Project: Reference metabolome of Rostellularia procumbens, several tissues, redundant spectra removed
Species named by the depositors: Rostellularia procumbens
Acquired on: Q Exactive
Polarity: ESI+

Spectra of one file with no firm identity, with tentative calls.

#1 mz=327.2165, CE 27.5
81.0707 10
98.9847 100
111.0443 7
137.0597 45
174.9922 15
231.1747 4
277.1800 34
Ion formula probably C18H31O5+. This spectrum alone may not be enough to confirm it. Much of the strong signal is not assigned to this ion.

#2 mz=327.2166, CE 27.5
55.0551 25 C4H7+
67.0550 15 C5H7+
69.0342 6 C4H5O+
79.0548 14 C6H7+
81.0705 20 C6H9+
83.0862 16 C6H11+
91.0547 9 C7H7+
93.0704 17 C7H9+
95.0498 15 C6H7O+
95.0860 19 C7H11+
97.1017 26 C7H13+
98.9846 100
105.0702 7 C8H9+
107.0859 11 C8H11+
121.1014 7 C9H13+
123.0806 43 C8H11O+
125.0963 19 C8H13O+
174.9920 11
189.1124 18 C9H17O4+
273.1849 19 C18H25O2+ (loss of 3 H2O)
291.1952 37 C18H27O3+ (loss of 2 H2O)
309.2060 12 C18H29O4+ (loss of H2O)
Likely formula C18H30O5 ([M+H]+, ion C18H31O5+). Confidence 0.75.

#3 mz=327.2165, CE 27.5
55.0551 24 C4H7+
67.0550 14 C5H7+
69.0707 9 C5H9+
79.0549 14 C6H7+
81.0341 8 C5H5O+
81.0705 31 C6H9+
83.0498 8 C5H7O+
83.0862 16 C6H11+
91.0547 8 C7H7+
93.0704 9 C7H9+
95.0860 9 C7H11+
97.1017 28 C7H13+
98.9846 100
107.0859 12 C8H11+
123.0806 17 C8H11O+
125.0963 23 C8H13O+
163.1115 7 C11H15O+
174.9923 13
189.1121 32 C9H17O4+
273.1856 10 C18H25O2+ (loss of 3 H2O)
291.1951 48 C18H27O3+ (loss of 2 H2O)
309.2055 18 C18H29O4+ (loss of H2O)
Likely formula C18H30O5 ([M+H]+, ion C18H31O5+). Confidence 0.75.

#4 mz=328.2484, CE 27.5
55.0552 14 C4H7+
67.0551 13 C5H7+
69.0707 7 C5H9+
79.0550 15 C6H7+
81.0706 18 C6H9+
83.0499 7 C5H7O+
83.0862 7 C6H11+
91.0548 9 C7H7+
93.0704 11 C7H9+
95.0496 9 C6H7O+
95.0862 9 C7H11+
97.0656 8 C6H9O+
97.1019 8 C7H13+
98.9847 100
105.0704 11 C8H9+
107.0861 27 C8H11+
119.0857 7 C9H11+
125.0964 13 C8H13O+
174.9923 11
189.1122 9 C9H17O4+
275.2007 30 C18H27O2+ (loss of 2 H2O + NH3)
293.2112 27 C18H29O3+ (loss of H2O + NH3)
Ion formula C18H34NO4+; adduct and structure open. Confidence 0.93.

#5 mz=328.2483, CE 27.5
55.0551 35 C4H7+
67.0550 82 C5H7+
69.0707 33 C5H9+
79.0549 68 C6H7+
81.0705 86 C6H9+
83.0862 23 C6H11+
91.0548 66 C7H7+
93.0704 100 C7H9+
95.0496 26 C6H7O+
95.0861 38 C7H11+
97.1016 20 C7H13+
98.9846 67
105.0703 51 C8H9+
107.0859 57 C8H11+
109.1015 30 C8H13+
119.0859 36 C9H11+
121.1015 36 C9H13+
131.0854 19 C10H11+
133.1012 39 C10H13+
135.1172 23 C10H15+
147.1168 24 C11H15+
275.2003 54 C18H27O2+ (loss of 2 H2O + NH3)
Likely formula C18H30O4 ([M+NH4]+, ion C18H34NO4+). Confidence 0.89.

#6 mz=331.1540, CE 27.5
91.0548 14 C7H7+
98.9846 100
119.0494 9 C8H7O+
129.0698 5 C10H9+
137.0597 37 C8H9O2+
149.0598 9 C9H9O2+
151.0753 58 C9H11O2+
157.0650 6 C11H9O+
161.0597 6 C10H9O2+
163.0753 11 C10H11O2+
167.0854 9 C13H11+
174.9921 6
176.9890 9
189.0909 19 C12H13O2+
195.0806 11 C14H11O+
227.1068 15 C15H15O2+
253.0857 8 C16H13O3+ (loss of C3H10O2)
253.1222 8 C17H17O2+ (loss of C2H6O3)
255.1015 17 C16H15O3+ (loss of C3H8O2)
285.1120 11 C17H17O4+ (loss of C2H6O)
287.1275 30 C17H19O4+ (loss of C2H4O)
313.1439 9 C19H21O4+ (loss of H2O)
Likely formula C19H22O5 ([M+H]+, ion C19H23O5+). Confidence 0.86.

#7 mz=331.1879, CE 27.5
56.0531 1
73.0139 1
87.0450 1 C4H7O2+
98.9846 6
176.1220 1
209.9284 1
276.6910 1
278.2159 1
331.1877 100 C18H28NaO4+ (precursor)
Likely formula C18H28O4 ([M+Na]+, ion C18H28NaO4+). Confidence 0.74.

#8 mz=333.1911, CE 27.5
67.0552 14 C5H7+
69.9360 9
79.0550 19 C6H7+
81.0706 23 C6H9+
85.0291 20 C4H5O2+
86.0606 16
87.0448 15 C4H7O2+
91.0548 25 C7H7+
93.0704 87 C7H9+
95.0499 12 C6H7O+
95.0860 27 C7H11+
98.0604 21
98.9848 44
105.0703 18 C8H9+
107.0860 100 C8H11+
119.0859 15 C9H11+
133.1015 17 C10H13+
135.1171 71 C10H15+
151.1122 14 C10H15O+
236.1648 21
272.1859 90
316.2128 27
Likely formula C16H28O7 ([M+H]+, ion C16H29O7+). Class: Prenol lipids. Confidence 0.90.
